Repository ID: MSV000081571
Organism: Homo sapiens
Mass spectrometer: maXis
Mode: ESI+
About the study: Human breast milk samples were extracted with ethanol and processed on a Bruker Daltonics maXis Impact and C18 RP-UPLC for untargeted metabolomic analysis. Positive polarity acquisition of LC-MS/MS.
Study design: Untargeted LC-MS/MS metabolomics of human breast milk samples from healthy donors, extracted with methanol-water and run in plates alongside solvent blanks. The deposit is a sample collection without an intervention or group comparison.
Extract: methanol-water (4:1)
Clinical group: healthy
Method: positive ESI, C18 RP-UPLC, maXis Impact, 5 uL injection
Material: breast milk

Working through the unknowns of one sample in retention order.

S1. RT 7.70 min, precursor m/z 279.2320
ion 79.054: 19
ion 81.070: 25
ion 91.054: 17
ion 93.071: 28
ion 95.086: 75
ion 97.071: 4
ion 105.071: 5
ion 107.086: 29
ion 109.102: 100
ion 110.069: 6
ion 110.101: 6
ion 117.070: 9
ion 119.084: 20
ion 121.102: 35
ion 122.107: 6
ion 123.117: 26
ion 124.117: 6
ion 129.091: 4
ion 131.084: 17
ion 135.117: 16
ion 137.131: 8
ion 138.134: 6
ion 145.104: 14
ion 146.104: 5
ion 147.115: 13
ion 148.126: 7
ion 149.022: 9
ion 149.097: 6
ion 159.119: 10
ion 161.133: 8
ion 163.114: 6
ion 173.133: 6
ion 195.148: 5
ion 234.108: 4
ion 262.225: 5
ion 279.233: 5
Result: Likely the lipid FA 18:3 (C18H30O2, [M+H]+). (p = 0.79).
Peak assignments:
  m/z 79.054 C6H7+
  m/z 81.070 C6H9+
  m/z 91.054 C7H7+
  m/z 95.086 C7H11+
  m/z 105.071 C8H9+
  m/z 109.102 C8H13+
  m/z 117.070 C9H9+
  m/z 121.102 C9H13+
  m/z 123.117 C9H15+
  m/z 129.091 C7H13O2+
  m/z 135.117 C10H15+
  m/z 137.131 C10H17+
  m/z 161.133 C12H17+
  m/z 279.233 C18H31O2+ (precursor)

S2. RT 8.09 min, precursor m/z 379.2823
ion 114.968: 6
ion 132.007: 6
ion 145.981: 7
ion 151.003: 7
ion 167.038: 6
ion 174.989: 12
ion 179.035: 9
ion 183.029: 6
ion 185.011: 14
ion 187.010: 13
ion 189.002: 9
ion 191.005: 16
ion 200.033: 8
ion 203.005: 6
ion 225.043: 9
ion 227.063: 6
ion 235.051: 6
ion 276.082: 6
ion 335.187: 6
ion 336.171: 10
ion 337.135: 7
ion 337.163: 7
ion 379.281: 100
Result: Ion formula C21H40NaO4+; adduct and structure open. Another ion of the same compound would help confirm this.

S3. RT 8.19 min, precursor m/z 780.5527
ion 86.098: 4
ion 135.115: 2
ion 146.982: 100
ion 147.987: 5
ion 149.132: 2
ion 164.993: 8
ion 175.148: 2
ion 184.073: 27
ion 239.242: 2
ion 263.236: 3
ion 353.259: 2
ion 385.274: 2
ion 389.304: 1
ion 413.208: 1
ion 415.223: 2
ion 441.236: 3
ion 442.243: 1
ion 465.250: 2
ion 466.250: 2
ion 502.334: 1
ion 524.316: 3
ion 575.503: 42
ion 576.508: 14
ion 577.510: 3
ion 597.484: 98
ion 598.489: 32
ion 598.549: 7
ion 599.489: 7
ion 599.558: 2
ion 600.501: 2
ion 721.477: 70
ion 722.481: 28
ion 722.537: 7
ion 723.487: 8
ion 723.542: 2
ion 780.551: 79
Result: A weak lead: PC 34:2, C42H80NO8P, [M+Na]+. (p = 0.60).
Peak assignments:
  m/z 146.982 C2H5NaO4P+
  m/z 164.993 C2H7NaO5P+
  m/z 575.503 C37H67O4+
  m/z 721.477 C39H71NaO8P+
  m/z 780.551 C42H80NNaO8P+ (precursor)

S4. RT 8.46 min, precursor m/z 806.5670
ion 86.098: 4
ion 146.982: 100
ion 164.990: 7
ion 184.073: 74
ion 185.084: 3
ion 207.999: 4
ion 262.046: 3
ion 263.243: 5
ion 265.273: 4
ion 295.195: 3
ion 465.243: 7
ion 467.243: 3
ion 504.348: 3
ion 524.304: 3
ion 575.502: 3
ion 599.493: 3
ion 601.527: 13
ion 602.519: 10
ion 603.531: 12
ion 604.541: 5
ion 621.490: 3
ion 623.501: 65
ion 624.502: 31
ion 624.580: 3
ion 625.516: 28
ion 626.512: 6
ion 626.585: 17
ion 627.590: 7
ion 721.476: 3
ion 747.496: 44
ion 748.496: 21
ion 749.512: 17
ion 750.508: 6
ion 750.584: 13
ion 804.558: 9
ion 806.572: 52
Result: Ion formula C46H81NO8P+; adduct and structure open. Likely class: Glycerophospholipids. (p = 0.95).
Peak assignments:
  m/z 184.073 C5H15NO4P+
  m/z 603.531 C39H71O4+
  m/z 626.585 C42H76NO2+
  m/z 747.496 C43H72O8P+
  m/z 749.512 C43H74O8P+
  m/z 750.508 C42H73NO8P+
  m/z 806.572 C46H81NO8P+ (precursor)

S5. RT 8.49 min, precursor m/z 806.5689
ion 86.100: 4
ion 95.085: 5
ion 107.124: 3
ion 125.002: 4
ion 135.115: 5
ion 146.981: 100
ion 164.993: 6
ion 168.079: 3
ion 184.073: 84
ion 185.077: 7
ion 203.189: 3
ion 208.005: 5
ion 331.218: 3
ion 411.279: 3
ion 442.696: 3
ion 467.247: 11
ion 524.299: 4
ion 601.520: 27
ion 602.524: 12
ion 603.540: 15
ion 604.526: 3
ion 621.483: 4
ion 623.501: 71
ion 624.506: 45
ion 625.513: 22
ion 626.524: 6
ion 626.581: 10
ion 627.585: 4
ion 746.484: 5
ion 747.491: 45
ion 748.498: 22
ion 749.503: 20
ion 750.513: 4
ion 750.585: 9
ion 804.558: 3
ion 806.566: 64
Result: Ion formula C46H81NO8P+; adduct and structure open. Likely class: Glycerophospholipids. (p = 0.95).
Peak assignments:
  m/z 95.085 C7H11+
  m/z 184.073 C5H15NO4P+
  m/z 601.520 C39H69O4+
  m/z 626.524 C37H73NO4P+
  m/z 747.491 C43H72O8P+
  m/z 806.566 C46H81NO8P+ (precursor)

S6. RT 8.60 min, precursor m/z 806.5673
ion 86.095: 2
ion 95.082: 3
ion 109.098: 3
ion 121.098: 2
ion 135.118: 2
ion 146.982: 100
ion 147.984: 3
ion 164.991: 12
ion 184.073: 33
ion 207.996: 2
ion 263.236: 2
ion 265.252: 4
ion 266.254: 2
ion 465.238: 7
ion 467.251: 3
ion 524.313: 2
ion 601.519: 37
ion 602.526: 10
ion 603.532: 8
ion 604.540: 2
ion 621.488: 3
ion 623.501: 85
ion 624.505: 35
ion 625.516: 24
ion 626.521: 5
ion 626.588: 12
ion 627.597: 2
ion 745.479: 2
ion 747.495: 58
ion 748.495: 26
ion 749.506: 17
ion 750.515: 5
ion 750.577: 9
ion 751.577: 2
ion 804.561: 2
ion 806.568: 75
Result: Ion formula probably C44H82NNaO8P+. Likely class: Glycerophospholipids. (p = 0.74).
Peak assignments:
  m/z 146.982 C2H5NaO4P+
  m/z 465.238 C23H39NaO6P+
  m/z 601.519 C39H69O4+
  m/z 626.588 C42H76NO2+
  m/z 747.495 C41H73NaO8P+
  m/z 749.506 C41H75NaO8P+

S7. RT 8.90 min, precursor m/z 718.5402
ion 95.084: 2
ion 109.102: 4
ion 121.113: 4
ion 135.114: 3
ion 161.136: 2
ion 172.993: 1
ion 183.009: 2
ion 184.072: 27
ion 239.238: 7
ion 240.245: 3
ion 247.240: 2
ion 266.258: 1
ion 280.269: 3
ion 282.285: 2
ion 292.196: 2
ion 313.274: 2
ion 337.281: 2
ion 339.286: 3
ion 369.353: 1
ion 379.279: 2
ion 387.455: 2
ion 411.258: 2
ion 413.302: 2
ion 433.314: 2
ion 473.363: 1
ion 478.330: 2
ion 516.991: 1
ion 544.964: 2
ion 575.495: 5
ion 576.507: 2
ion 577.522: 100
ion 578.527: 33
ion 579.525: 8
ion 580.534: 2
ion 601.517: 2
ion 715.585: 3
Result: Ion formula C39H77NO8P+; adduct and structure open. This scan alone may not settle the call.

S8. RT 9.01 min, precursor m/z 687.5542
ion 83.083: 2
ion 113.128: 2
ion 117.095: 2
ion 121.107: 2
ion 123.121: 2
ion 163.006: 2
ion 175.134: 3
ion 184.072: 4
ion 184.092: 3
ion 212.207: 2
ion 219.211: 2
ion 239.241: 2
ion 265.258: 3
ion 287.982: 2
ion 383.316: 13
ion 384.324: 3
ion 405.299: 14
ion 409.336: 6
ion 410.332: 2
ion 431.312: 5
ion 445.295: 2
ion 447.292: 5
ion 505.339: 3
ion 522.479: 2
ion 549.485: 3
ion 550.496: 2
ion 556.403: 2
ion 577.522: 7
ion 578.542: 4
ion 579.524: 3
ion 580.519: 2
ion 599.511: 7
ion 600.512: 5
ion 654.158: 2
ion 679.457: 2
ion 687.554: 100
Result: Ion formula C41H76NaO6+; adduct and structure open. This scan alone may not settle the call.

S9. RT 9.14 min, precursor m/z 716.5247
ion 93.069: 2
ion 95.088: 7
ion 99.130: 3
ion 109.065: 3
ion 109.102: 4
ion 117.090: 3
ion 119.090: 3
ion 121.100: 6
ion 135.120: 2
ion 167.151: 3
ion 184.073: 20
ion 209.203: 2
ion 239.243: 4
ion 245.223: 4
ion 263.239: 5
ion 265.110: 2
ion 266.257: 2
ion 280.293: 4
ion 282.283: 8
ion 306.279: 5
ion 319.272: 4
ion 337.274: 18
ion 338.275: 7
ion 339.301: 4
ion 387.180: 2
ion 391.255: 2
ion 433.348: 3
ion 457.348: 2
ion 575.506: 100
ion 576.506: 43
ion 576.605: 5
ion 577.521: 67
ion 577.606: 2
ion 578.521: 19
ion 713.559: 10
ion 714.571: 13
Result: Ion formula C39H75NO8P+; adduct and structure open. This scan alone may not settle the call.

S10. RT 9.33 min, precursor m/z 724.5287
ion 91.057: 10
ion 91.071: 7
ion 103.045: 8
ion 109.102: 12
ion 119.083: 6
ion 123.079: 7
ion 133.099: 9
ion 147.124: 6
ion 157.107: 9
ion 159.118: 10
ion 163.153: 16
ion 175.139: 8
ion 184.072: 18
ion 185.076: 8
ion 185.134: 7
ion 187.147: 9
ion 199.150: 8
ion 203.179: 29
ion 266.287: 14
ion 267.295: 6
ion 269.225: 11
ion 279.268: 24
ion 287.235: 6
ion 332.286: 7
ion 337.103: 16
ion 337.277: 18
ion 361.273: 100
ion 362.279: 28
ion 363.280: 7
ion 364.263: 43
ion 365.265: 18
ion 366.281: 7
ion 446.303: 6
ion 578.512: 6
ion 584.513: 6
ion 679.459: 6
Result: Likely formula C41H74NO7P ([M+H]+, ion C41H75NO7P+). Likely class: Glycerophospholipids. (p = 0.87).
Peak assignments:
  m/z 123.079 C8H11O+
  m/z 184.072 C5H15NO4P+
  m/z 187.147 C14H19+
  m/z 203.179 C15H23+
  m/z 269.225 C20H29+
  m/z 279.268 C19H35O+
  m/z 287.235 C20H31O+
  m/z 337.277 C24H35N+•
  m/z 361.273 C23H37O3+
  m/z 364.263 C25H34NO+
  m/z 446.303 C23H45NO5P+
  m/z 578.512 C36H68NO4+
  m/z 584.513 C35H71NO3P+

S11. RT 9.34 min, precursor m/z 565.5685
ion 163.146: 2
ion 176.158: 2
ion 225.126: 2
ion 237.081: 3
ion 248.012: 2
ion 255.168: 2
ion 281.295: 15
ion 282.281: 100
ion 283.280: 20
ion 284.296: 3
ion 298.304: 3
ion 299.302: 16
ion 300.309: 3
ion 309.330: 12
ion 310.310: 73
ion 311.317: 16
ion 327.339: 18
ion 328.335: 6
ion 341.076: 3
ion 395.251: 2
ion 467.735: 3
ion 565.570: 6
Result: Ion formula C36H73N2O2+; adduct and structure open. This scan alone may not settle the call.

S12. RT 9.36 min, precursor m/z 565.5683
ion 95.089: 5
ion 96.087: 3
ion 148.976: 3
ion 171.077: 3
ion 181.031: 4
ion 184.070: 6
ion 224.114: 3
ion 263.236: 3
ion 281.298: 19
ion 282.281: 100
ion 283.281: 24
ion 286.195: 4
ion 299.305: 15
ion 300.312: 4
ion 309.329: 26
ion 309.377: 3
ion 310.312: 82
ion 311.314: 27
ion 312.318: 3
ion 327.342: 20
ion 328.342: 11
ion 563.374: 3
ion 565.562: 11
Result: Ion formula C36H73N2O2+; adduct and structure open. This scan alone may not settle the call.

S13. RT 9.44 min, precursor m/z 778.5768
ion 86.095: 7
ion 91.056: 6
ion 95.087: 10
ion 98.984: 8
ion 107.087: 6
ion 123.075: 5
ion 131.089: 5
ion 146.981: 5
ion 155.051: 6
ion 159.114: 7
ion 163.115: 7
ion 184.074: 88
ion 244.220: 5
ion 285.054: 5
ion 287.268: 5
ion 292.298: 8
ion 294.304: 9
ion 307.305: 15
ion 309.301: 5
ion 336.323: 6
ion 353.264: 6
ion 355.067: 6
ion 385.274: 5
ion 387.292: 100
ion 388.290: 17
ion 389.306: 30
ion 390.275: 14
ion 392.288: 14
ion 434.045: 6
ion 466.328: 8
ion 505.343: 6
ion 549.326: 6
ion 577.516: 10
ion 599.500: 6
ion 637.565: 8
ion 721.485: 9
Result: Ion formula probably C45H81NO7P+. Likely class: Glycerophospholipids. This scan alone may not settle the call. (p = 0.83).
Peak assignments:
  m/z 86.095 C5H12N+
  m/z 98.984 H4O4P+
  m/z 292.298 C20H38N+
  m/z 385.274 C25H37O3+
  m/z 387.292 C28H37N+•
  m/z 389.306 C25H41O3+
  m/z 390.275 C20H41NO4P+
  m/z 466.328 C23H49NO6P+
  m/z 505.343 C30H50O4P+
  m/z 577.516 C37H69O4+
  m/z 599.500 C39H67O4+
  m/z 637.565 C40H78O3P+

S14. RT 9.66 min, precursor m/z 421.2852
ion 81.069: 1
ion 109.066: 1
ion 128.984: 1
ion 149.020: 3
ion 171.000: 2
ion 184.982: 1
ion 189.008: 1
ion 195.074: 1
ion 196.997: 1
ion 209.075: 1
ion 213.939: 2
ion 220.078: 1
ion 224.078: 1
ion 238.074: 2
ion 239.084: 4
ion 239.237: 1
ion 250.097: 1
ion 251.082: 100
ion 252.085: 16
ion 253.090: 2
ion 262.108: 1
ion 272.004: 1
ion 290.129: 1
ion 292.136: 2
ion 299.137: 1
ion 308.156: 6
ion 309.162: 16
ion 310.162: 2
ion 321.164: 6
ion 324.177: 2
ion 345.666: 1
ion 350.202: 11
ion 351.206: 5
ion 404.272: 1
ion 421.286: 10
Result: Likely formula C27H36N2O2 ([M+H]+, ion C27H37N2O2+). This scan alone may not settle the call. (p = 0.74).
Structure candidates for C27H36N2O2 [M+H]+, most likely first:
  1-(2-ethylhexylamino)-4-(pentylamino)anthracene-9,10-dione, CCCCCNc1ccc(NCC(CC)CCCC)c2c1C(=O)c1ccccc1C2=O, p=29%
  CCCCC(CC)CNc1ccc(NCCC(C)C)c2c1C(=O)c1ccccc1C2=O, p=16%
  something else, p=55%
Peak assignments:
  m/z 251.082 C15H11N2O2+
  m/z 421.286 C27H37N2O2+ (precursor)

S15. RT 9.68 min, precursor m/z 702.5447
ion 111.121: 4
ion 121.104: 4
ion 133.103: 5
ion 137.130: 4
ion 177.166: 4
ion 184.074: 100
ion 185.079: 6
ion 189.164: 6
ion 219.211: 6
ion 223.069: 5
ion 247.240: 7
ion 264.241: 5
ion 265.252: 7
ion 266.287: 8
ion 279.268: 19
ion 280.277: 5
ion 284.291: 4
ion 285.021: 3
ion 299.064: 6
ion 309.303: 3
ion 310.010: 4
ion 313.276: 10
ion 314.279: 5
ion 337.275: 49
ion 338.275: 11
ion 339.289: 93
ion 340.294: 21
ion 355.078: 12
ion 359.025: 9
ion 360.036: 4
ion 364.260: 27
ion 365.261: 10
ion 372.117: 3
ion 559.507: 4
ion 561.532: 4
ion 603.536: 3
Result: Ion formula C39H77NO7P+; adduct and structure open. Likely class: Glycerophospholipids. (p = 0.96).
Peak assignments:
  m/z 219.211 C16H27+
  m/z 265.252 C18H33O+
  m/z 279.268 C19H35O+
  m/z 313.276 C22H35N+•
  m/z 339.289 C21H39O3+
  m/z 364.260 C18H39NO4P+

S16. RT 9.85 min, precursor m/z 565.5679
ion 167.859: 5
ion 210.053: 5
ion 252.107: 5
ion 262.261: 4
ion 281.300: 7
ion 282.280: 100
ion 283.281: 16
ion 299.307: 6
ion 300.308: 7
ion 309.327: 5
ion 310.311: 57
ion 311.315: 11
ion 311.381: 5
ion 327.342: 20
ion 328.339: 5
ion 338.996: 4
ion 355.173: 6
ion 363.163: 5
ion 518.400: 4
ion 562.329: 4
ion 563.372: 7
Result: Likely N-[2-(hexadecanoylamino)ethyl]octadecanamide, CCCCCCCCCCCCCCCCCC(=O)NCCNC(=O)CCCCCCCCCCCCCCC or a close isomer (C36H72N2O2, [M+H]+). Likely class: Fatty Acyls. This scan alone may not settle the call. (p = 0.74).
Structure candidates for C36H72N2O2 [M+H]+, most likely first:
  N-[2-(hexadecanoylamino)ethyl]octadecanamide, CCCCCCCCCCCCCCCCCC(=O)NCCNC(=O)CCCCCCCCCCCCCCC, p=74%
  something else, p=26%
Peak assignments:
  m/z 282.280 C18H36NO+
  m/z 309.327 C20H41N2+
  m/z 310.311 C20H40NO+
